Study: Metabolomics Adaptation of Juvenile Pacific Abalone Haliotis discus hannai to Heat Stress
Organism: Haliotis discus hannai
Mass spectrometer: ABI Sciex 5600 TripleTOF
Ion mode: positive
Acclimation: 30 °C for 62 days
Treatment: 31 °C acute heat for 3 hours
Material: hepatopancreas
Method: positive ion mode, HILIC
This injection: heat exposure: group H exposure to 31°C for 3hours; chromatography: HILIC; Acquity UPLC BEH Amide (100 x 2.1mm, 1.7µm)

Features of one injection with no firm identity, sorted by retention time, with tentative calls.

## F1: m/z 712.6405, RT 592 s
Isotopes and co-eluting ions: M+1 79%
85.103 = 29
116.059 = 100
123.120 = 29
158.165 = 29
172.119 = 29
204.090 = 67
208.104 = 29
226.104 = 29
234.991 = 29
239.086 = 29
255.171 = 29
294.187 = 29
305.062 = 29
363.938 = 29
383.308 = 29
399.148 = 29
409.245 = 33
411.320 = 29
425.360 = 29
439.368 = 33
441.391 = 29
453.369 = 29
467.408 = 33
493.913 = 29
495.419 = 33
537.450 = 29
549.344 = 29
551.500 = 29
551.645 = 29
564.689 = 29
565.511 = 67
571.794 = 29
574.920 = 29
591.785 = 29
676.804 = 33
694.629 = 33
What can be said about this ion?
Tentative composition C43H86NO6+. Much of the strong signal is not assigned to this ion.

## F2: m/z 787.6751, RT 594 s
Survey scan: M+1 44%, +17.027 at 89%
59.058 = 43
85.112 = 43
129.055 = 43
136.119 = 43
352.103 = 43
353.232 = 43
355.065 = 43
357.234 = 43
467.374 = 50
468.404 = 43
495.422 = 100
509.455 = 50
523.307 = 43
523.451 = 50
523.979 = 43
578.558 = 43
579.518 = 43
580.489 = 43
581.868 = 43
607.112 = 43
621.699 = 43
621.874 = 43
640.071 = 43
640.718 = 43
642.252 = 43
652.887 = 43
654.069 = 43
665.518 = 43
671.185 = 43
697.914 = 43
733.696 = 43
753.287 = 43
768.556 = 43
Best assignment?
Tentative composition C48H92NaO6+. Another ion of the same compound would help confirm this. Much of the strong signal is not assigned to this ion.

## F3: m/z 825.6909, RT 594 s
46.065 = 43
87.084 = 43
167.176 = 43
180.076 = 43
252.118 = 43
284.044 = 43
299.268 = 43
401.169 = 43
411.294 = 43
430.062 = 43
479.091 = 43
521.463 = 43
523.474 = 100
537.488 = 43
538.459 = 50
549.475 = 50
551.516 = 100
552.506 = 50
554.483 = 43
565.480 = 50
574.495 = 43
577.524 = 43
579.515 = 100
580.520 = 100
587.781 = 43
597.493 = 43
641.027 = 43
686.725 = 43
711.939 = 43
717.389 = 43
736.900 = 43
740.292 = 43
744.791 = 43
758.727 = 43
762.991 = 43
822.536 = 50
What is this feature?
Tentative composition C51H94NaO6+. Another ion of the same compound would help confirm this.

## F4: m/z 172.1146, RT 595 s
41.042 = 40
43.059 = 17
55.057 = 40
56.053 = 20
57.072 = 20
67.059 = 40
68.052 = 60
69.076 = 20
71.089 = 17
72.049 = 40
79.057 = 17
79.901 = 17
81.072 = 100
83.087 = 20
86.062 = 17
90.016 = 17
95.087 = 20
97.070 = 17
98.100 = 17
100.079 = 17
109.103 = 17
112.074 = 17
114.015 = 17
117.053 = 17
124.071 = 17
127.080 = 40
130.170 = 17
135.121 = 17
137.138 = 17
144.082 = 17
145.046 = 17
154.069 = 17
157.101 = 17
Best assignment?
Tentative composition C9H18NS+. Much of the strong signal is not assigned to this ion.

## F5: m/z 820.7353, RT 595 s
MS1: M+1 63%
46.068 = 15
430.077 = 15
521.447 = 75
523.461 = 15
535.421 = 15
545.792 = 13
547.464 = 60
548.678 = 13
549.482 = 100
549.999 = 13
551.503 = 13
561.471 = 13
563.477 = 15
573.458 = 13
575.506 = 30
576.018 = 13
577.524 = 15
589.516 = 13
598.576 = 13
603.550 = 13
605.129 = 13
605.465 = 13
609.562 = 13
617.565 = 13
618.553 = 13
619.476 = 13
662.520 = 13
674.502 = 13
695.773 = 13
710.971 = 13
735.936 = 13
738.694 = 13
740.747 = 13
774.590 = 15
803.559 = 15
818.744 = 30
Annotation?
Tentative composition C51H98NO6+.

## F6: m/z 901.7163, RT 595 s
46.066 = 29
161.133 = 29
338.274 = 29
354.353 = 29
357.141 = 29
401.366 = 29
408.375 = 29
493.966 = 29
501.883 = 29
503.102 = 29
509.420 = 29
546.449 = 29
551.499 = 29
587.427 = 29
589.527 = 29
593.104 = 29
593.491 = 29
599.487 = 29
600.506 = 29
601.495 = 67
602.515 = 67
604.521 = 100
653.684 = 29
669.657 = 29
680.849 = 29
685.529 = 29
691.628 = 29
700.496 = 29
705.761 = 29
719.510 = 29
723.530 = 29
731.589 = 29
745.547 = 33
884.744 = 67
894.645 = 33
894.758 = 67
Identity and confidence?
Tentative composition C57H98NaO6+. Another ion of the same compound would help confirm this.

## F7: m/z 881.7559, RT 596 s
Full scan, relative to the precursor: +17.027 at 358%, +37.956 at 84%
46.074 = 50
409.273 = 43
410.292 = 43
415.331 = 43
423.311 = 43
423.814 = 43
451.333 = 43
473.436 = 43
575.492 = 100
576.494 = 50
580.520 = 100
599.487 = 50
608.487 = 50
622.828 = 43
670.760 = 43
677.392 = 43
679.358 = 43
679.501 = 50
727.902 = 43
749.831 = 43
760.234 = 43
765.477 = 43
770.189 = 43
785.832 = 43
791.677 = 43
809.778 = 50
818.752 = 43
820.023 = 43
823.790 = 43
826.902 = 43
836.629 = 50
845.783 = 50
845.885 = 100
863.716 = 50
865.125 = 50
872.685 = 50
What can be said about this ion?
Tentative composition C55H102NaO6+. Another ion of the same compound would help confirm this. Much of the strong signal is not assigned to this ion.

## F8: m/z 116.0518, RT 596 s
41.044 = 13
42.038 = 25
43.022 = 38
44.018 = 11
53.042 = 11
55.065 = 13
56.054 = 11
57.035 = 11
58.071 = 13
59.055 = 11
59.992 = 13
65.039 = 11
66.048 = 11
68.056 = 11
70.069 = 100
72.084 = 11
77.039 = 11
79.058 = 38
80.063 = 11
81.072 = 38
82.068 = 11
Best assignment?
Formula: undetermined. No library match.

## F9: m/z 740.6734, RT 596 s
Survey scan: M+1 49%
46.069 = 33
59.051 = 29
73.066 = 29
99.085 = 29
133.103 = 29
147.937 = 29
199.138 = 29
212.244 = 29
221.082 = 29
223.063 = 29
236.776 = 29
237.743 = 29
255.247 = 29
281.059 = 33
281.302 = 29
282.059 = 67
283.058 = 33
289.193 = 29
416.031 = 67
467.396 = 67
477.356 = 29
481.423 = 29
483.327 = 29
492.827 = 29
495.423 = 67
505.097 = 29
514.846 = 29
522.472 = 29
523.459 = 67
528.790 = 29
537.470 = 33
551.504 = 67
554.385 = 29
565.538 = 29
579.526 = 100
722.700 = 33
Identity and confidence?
Tentative composition C45H90NO6+. Much of the strong signal is not assigned to this ion.

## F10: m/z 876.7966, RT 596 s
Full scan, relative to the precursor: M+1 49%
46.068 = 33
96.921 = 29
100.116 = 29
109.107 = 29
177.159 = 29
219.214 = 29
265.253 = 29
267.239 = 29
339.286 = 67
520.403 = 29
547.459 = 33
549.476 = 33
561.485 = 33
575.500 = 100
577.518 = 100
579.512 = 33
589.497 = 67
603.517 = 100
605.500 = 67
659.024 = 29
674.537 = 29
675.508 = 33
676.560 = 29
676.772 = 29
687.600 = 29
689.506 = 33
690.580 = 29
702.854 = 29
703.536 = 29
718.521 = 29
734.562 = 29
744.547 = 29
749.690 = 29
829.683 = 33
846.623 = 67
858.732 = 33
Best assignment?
Tentative composition C55H106NO6+. Much of the strong signal is not assigned to this ion.

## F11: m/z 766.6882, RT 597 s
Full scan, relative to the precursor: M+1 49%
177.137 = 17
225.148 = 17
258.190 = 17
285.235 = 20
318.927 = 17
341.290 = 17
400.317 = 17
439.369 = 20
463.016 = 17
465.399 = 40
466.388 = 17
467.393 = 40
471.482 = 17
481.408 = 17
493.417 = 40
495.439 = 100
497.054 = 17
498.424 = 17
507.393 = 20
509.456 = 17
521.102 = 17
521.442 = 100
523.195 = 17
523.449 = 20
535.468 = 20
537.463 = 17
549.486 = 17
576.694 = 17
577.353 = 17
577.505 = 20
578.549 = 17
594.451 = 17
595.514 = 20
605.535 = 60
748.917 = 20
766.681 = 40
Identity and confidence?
Tentative composition C47H92NO6+.

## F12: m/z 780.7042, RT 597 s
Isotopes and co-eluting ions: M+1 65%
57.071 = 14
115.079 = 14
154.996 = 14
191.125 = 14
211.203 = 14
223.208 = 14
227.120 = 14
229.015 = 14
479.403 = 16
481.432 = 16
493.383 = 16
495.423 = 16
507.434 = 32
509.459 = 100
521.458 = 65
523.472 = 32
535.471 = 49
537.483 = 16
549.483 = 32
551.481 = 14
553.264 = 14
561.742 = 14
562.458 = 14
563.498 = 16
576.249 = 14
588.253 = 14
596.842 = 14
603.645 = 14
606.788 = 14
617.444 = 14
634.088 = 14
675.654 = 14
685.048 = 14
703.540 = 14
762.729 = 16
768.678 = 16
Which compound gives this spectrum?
Tentative composition C48H94NO6+.

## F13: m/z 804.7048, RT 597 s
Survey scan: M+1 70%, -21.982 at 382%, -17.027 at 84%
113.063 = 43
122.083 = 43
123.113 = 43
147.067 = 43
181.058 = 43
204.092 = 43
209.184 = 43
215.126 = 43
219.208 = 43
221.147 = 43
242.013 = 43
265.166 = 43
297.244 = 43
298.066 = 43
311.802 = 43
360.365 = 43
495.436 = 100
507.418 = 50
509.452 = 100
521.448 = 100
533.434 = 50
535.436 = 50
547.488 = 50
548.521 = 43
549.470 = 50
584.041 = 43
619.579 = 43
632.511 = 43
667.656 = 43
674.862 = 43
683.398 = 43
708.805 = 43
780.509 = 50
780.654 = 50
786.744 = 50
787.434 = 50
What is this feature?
Tentative composition C50H94NO6+. This scan alone may not settle the call.

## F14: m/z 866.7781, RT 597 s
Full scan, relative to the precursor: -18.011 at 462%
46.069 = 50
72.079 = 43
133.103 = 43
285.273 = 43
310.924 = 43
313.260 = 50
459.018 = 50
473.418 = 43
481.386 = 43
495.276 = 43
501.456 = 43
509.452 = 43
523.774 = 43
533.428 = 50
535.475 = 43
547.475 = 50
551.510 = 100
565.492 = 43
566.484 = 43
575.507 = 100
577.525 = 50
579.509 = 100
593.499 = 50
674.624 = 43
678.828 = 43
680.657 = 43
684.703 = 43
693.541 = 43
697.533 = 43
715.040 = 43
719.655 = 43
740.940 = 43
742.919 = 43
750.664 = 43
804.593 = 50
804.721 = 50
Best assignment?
Tentative composition C53H104NO7+. Another ion of the same compound would help confirm this.

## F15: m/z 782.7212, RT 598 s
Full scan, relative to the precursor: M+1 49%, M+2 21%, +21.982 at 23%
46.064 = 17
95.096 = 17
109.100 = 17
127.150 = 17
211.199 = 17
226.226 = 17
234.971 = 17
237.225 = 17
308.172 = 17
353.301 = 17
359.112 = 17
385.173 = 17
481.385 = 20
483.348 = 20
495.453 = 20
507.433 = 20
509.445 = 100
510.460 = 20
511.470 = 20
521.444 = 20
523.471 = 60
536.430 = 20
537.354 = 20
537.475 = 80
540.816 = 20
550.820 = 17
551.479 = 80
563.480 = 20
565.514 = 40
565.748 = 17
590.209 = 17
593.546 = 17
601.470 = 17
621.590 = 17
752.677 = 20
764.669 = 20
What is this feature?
Tentative composition C48H96NO6+. Much of the strong signal is not assigned to this ion.

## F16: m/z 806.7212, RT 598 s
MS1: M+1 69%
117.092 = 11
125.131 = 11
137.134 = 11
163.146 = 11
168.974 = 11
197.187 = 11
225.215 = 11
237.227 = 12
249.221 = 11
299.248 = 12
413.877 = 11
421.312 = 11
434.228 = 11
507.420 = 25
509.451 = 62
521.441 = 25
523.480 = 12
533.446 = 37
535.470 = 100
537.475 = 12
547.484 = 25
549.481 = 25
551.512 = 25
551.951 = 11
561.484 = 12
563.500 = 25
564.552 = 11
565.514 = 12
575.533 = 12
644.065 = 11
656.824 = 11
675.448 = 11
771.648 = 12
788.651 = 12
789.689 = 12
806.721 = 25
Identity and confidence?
Tentative composition C50H96NO6+.
